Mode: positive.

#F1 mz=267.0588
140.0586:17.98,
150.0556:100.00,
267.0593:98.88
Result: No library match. No confident formula. RT 7.7 min.

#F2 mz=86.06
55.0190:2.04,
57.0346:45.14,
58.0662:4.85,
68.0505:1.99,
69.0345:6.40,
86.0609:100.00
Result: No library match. No confident formula. Fragments with one fitting formula: 69.0345 C4H5O+. RT 10.4 min.

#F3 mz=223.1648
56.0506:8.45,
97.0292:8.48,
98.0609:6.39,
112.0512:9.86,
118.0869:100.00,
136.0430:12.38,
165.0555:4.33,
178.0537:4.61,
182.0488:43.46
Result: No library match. No confident formula. Fragments with one fitting formula: 118.0869 C5H12NO2+. RT 6.4 min.

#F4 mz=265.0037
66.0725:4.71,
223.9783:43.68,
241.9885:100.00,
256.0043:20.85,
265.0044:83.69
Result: Reads as iron adduct ion (FeC10H11NO4+). RT 42.7 min.

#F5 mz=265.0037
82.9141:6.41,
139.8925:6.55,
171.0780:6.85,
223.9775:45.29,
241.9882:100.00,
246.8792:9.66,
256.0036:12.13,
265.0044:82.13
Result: Reads as iron adduct ion (FeC10H11NO4+). RT 23.3 min.

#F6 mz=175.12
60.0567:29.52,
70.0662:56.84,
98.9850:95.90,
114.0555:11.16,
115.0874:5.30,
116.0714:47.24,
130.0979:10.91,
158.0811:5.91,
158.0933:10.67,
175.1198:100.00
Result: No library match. No confident formula. Fragments with one fitting formula: 130.0979 C5H12N3O+, 116.0714 C5H10NO2+, 115.0874 C5H11N2O+, 114.0555 C5H8NO2+. RT 22.4 min.

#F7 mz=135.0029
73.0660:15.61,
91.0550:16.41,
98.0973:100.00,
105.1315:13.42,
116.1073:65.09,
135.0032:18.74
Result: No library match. No confident formula. RT 7.4 min.

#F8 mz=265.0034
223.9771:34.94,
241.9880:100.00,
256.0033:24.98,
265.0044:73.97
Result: Reads as iron adduct ion (FeC10H11NO4+). RT 3.1 min.

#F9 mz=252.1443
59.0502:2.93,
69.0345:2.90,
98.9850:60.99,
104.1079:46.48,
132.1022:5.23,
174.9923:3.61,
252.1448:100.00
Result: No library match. No confident formula. Fragments with one fitting formula: 132.1022 C6H14NO2+, 104.1079 C5H14NO+. Commonly read as 104.1079 (choline), though other structures fit. RT 18.0 min.

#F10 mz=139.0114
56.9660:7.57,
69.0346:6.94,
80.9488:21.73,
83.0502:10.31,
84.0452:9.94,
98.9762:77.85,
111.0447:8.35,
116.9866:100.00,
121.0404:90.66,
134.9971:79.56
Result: Likely inorganic or metal-containing ion. RT 10.5 min.

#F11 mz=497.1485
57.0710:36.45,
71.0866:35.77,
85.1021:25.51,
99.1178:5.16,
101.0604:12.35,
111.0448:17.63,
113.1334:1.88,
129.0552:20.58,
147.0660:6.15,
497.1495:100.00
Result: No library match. No confident formula. Fragments with one fitting formula: 129.0552 C6H9O3+, 113.1334 C8H17+, 111.0448 C6H7O2+, 101.0604 C5H9O2+, 99.1178 C7H15+, 85.1021 C6H13+, 71.0866 C5H11+. RT 14.6 min.

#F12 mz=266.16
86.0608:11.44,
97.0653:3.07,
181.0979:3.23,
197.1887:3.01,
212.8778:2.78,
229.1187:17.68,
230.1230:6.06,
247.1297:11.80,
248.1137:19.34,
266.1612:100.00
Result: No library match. No confident formula. Fragments with one fitting formula: 86.0608 C4H8NO+. RT 13.7 min.

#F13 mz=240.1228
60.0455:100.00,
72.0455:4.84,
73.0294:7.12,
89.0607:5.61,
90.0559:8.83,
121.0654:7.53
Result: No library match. No confident formula. Fragments with one fitting formula: 121.0654 C8H9O+, 90.0559 C3H8NO2+, 89.0607 C4H9O2+, 73.0294 C3H5O2+. RT 2.5 min.

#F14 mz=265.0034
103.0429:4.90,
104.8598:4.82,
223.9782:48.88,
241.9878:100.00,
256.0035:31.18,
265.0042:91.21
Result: Reads as iron adduct ion (FeC10H11NO4+). RT 1.0 min.

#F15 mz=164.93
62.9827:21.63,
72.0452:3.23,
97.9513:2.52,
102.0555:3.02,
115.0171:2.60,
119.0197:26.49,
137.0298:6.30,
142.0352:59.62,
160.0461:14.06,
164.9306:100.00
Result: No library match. No confident formula. RT 24.2 min.

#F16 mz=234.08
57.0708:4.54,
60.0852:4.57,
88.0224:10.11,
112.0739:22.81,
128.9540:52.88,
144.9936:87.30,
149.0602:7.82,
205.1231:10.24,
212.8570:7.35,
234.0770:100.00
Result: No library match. No confident formula. Fragments with one fitting formula: 57.0708 C4H9+. RT 23.5 min.

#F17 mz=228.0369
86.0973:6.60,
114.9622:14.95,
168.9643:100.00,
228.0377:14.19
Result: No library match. No confident formula. RT 14.4 min.

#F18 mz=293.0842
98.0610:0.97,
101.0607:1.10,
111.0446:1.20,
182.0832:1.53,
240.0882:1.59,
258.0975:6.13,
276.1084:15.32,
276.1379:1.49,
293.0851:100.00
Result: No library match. No confident formula. Fragments with one fitting formula: 111.0446 C6H7O2+, 101.0607 C5H9O2+. RT 12.4 min.

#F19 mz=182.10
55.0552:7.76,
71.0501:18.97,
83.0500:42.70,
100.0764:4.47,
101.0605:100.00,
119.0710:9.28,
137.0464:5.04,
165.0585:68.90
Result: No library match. No confident formula. RT 5.2 min.

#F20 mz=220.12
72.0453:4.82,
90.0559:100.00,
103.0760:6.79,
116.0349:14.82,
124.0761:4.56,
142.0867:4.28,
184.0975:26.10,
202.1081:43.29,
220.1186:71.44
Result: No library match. No confident formula. Fragments with one fitting formula: 116.0349 C4H6NO3+, 103.0760 C5H11O2+, 90.0559 C3H8NO2+. RT 7.5 min.

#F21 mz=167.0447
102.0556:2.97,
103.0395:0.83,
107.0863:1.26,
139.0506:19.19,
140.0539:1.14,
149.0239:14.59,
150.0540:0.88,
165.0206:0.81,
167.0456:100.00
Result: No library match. No confident formula. Fragments with one fitting formula: 139.0506 C6H7N2O2+, 102.0556 C4H8NO2+. RT 3.7 min.

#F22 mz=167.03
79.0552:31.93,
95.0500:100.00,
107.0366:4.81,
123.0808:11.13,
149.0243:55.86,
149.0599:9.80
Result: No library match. No confident formula. Fragments with one fitting formula: 79.0552 C6H7+. RT 40.3 min.

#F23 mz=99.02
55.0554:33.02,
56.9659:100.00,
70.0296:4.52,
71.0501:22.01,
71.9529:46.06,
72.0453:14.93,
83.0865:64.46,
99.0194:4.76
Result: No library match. No confident formula. RT 10.5 min.

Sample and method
Sample origin: Microbacterium_sp
Instrument: Q Exactive
Preparation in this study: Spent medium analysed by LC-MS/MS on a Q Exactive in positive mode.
Sample metadata: strain: URHA0036; method: Q Exactive, positive mode, LC-MS/MS; treatment: bacterial isolate incubation in plant exudates; material: spent medium
Dataset: Avena isolates exudates uptake
Tags: Avena, isolates, exudates, uptake
